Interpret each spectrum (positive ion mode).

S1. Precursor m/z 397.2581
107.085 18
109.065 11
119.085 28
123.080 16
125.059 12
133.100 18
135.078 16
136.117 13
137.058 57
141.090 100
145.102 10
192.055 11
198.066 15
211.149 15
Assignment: Tentative composition C22H37O6+. Estimated probability 0.59. RT 726 s.
Peaks: 145.102 = C11H13+; 141.090 = C8H13O2+; 137.058 = C8H9O2+; 125.059 = C7H9O2+; 123.080 = C8H11O+; 119.085 = C9H11+; 109.065 = C7H9O+; 107.085 = C8H11+

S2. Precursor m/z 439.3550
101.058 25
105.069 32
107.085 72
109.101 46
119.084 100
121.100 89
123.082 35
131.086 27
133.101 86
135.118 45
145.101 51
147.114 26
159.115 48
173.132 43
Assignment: Tentative composition C30H47O2+. Estimated probability 0.74. RT 726 s.
Peaks: 173.132 = C13H17+; 159.115 = C12H15+; 145.101 = C11H13+; 135.118 = C10H15+; 131.086 = C10H11+; 119.084 = C9H11+; 109.101 = C8H13+; 107.085 = C8H11+; 105.069 = C8H9+; 101.058 = C5H9O2+

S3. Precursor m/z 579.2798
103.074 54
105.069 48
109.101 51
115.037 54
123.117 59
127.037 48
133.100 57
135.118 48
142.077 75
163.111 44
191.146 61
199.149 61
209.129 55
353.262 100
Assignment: Tentative composition C25H48NaO11S+. Another ion of the same compound would help confirm this. Estimated probability 0.80. RT 725 s.
Peaks: 199.149 = C15H19+; 191.146 = C10H23OS+; 163.111 = C11H15O+; 127.037 = C4H8NaO3+; 123.117 = C9H15+; 115.037 = C3H8NaO3+; 109.101 = C8H13+; 105.069 = C8H9+

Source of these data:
Organism: Oldenlandia diffusa
Acquired on: 6545 Q-TOF LC/MS
Preparation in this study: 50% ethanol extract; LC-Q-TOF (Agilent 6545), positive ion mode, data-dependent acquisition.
Material: herbal medicine (traditional Chinese medicine) extract
Extract: 50% ethanol
Study: TCM BHSSC 50% EtOH extract Positive ion data
Tags: TCM, 50% EtOH extract
